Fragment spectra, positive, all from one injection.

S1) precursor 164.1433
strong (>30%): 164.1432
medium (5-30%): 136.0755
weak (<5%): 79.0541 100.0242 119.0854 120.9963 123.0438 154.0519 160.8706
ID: Composition C11H18N+; not identified further. This scan alone may not settle the call. RT = 175 s

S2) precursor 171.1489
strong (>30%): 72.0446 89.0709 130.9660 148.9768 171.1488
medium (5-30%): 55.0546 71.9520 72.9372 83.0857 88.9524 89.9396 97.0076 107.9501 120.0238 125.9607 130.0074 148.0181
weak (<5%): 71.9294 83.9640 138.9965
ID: [M+H]+ of C9H18N2O; best candidate, uncertain: 3-Cyclohexyl-1,1-dimethylurea, CN(C)C(=O)NC1CCCCC1. RT = 217 s

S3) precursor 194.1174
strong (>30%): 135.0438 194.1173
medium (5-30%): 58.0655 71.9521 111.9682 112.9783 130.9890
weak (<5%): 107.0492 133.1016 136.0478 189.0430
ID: Ion C11H16NO2+, likely [M]+ of C11H16NO2; structure open. RT = 223 s.
Structure candidates for C11H16NO2 [M]+, most likely first: (4-carboxyphenyl)methyl-trimethylazanium, C[N+](C)(C)Cc1ccc(C(=O)O)cc1 48% | (3-carboxyphenyl)methyl-trimethylazanium, C[N+](C)(C)Cc1cccc(C(=O)O)c1 3% | none of these 49%
Peaks: 58.0655 C3H8N+ | 135.0438 C8H7O2+ loss of C3H9N | 194.1173 C11H16NO2+ precursor

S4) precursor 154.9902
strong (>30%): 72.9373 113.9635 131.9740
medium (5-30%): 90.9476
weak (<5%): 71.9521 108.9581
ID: Reads as inorganic or metal-containing ion. RT = 143 s

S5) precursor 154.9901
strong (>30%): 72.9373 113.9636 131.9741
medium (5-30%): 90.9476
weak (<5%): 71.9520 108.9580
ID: Reads as inorganic or metal-containing ion. RT = 178 s

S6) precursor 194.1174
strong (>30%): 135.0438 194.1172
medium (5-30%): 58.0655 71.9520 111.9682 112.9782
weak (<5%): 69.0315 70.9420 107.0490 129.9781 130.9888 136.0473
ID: Ion C11H16NO2+, likely [M]+ of C11H16NO2; structure open. RT = 201 s.
Structure candidates for C11H16NO2 [M]+, most likely first: (4-carboxyphenyl)methyl-trimethylazanium, C[N+](C)(C)Cc1ccc(C(=O)O)cc1 48% | (3-carboxyphenyl)methyl-trimethylazanium, C[N+](C)(C)Cc1cccc(C(=O)O)c1 3% | none of these 49%
Peaks: 58.0655 C3H8N+ | 135.0438 C8H7O2+ loss of C3H9N | 194.1172 C11H16NO2+ precursor

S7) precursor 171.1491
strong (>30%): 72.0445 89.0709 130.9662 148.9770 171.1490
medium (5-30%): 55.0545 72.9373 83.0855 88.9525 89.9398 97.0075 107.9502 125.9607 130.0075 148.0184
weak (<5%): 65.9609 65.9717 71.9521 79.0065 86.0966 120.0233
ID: Ion formula probably C9H19N2O+. RT = 191 s

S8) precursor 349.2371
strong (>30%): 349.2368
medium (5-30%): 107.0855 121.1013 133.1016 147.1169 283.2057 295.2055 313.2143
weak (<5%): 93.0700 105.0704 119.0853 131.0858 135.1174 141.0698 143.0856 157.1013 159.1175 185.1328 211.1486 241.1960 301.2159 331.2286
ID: Ion C21H33O4+, likely [M+H]+ of C21H32O4; structure open. RT = 207 s.
Structure candidates for C21H32O4 [M+H]+, most likely first: Alfadolone, CC12CC(=O)C3C(CCC4CC(O)CCC43C)C1CCC2C(=O)CO 35% | CC1(O)CCC2C(CCC3C2C(=O)CC2(C)C(C(=O)CO)CCC32)C1 13% | CC(=O)C1(O)CCC2C3CCC4CC(O)CCC4(C)C3C(=O)CC21C 12% | CC(=O)C1CCC2C3CCC4CC(O)C(O)CC4(C)C3C(=O)CC12C 8% | CC(=O)C1CCC2C1(C)CCC1C23CCC2(O)CC(O)CCC12CO3 7% | none of these 25%
Peaks: 93.0700 C7H9+ | 105.0704 C8H9+ | 107.0855 C8H11+ | 119.0853 C9H11+ | 121.1013 C9H13+ | 131.0858 C10H11+ | 133.1016 C10H13+ | 135.1174 C10H15+ | 141.0698 C11H9+ | 143.0856 C11H11+ | 147.1169 C11H15+ | 157.1013 C12H13+ | 159.1175 C12H15+ | 185.1328 C14H17+ | 283.2057 C20H27O+ loss of CH6O3 | 295.2055 C21H27O+ loss of 3 H2O | 301.2159 C20H29O2+ loss of CH4O2 | 349.2368 C21H33O4+ precursor

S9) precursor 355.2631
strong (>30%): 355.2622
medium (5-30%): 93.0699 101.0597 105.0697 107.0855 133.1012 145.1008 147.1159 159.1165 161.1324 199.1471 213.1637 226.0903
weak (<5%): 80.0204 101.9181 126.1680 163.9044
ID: Ion formula probably C24H35O2+. RT = 228 s.
Peaks: 93.0699 C7H9+ | 101.0597 C5H9O2+ | 105.0697 C8H9+ | 107.0855 C8H11+ | 133.1012 C10H13+ | 145.1008 C11H13+ | 147.1159 C11H15+ | 159.1165 C12H15+ | 161.1324 C12H17+ | 199.1471 C15H19+ | 213.1637 C16H21+ | 355.2622 C24H35O2+ precursor

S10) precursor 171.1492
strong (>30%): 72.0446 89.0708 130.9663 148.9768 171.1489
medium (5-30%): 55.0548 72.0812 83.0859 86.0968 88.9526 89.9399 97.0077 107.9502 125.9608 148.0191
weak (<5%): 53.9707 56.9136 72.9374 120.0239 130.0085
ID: Ion formula probably C9H19N2O+. RT = 158 s

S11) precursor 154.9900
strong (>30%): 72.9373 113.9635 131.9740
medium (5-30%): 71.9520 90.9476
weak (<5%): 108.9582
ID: Reads as inorganic or metal-containing ion. RT = 203 s

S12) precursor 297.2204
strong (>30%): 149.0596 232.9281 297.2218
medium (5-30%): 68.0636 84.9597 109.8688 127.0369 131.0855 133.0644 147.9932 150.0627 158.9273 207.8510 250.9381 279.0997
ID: Composition C21H29O+; not identified further. This scan alone may not settle the call. Much of the strong signal is not assigned to this ion. RT = 214 s

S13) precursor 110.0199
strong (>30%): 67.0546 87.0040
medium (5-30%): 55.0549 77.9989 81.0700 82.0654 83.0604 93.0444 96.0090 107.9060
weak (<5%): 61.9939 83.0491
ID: Likely magnesium adduct ion: MgC2H4N3O+. This scan alone may not settle the call. RT = 189 s

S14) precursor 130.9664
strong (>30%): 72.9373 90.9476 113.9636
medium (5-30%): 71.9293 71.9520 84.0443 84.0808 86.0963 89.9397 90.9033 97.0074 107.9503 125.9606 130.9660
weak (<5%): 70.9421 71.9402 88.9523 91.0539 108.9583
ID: Reads as inorganic or metal-containing ion. RT = 147 s

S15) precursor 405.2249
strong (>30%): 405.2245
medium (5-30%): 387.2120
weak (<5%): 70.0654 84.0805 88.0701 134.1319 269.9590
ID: Low-mass fragments fit 84.0805 C5H10N+, 70.0654 C4H8N+. Formula: undetermined. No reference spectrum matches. RT = 156 s

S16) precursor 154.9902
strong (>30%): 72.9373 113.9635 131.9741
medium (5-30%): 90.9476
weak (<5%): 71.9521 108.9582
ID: Reads as inorganic or metal-containing ion. RT = 166 s

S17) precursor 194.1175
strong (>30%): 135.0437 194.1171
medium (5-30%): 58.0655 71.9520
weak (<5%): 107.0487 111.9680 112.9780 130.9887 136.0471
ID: [M]+ of C11H16NO2; best candidate, uncertain: (4-carboxyphenyl)methyl-trimethylazanium, C[N+](C)(C)Cc1ccc(C(=O)O)cc1. RT = 149 s.
Structure candidates for C11H16NO2 [M]+, most likely first: (4-carboxyphenyl)methyl-trimethylazanium, C[N+](C)(C)Cc1ccc(C(=O)O)cc1 57% | (3-carboxyphenyl)methyl-trimethylazanium, C[N+](C)(C)Cc1cccc(C(=O)O)c1 6% | none of these 37%
Peaks: 58.0655 C3H8N+ | 135.0437 C8H7O2+ loss of C3H9N | 194.1171 C11H16NO2+ precursor

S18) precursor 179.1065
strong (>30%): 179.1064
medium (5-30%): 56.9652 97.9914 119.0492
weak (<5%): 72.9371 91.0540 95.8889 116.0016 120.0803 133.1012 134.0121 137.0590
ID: Precursor loses C3H6 to 137.0590. Low-mass fragments fit 133.1012 C10H13+, 120.0803 C8H10N+, 91.0540 C7H7+. Formula: undetermined. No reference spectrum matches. RT = 175 s

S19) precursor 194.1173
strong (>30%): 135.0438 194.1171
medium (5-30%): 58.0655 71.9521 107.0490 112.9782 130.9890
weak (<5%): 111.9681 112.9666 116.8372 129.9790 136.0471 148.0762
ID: Ion C11H16NO2+, likely [M]+ of C11H16NO2; structure open. RT = 212 s.
Structure candidates for C11H16NO2 [M]+, most likely first: (4-carboxyphenyl)methyl-trimethylazanium, C[N+](C)(C)Cc1ccc(C(=O)O)cc1 48% | (3-carboxyphenyl)methyl-trimethylazanium, C[N+](C)(C)Cc1cccc(C(=O)O)c1 3% | none of these 49%
Peaks: 58.0655 C3H8N+ | 107.0490 C7H7O+ loss of C4H9NO | 135.0438 C8H7O2+ loss of C3H9N | 194.1171 C11H16NO2+ precursor

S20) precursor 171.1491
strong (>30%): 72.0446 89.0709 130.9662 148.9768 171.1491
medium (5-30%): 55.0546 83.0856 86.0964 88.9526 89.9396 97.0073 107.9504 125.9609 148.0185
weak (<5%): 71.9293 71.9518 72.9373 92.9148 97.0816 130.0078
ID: Ion formula probably C9H19N2O+. RT = 180 s

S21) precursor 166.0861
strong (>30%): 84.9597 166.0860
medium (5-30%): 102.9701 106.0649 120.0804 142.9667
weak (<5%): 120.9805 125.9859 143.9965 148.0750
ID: Composition C9H12NO2+; not identified further. Much of the strong signal is not assigned to this ion. RT = 211 s

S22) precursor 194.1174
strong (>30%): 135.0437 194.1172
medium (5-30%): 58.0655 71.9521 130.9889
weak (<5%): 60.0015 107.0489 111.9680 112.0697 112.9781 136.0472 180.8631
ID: Ion C11H16NO2+, likely [M]+ of C11H16NO2; structure open. RT = 190 s.
Structure candidates for C11H16NO2 [M]+, most likely first: (4-carboxyphenyl)methyl-trimethylazanium, C[N+](C)(C)Cc1ccc(C(=O)O)cc1 48% | (3-carboxyphenyl)methyl-trimethylazanium, C[N+](C)(C)Cc1cccc(C(=O)O)c1 3% | none of these 49%
Peaks: 58.0655 C3H8N+ | 107.0489 C7H7O+ loss of C4H9NO | 135.0437 C8H7O2+ loss of C3H9N | 194.1172 C11H16NO2+ precursor

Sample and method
Sample origin: Rattus
MS platform: Q Exactive
Preparation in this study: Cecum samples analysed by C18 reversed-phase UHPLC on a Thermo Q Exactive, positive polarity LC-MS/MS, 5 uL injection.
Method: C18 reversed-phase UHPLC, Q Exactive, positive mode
Material: cecum
Title: SEED - Rat Cecum
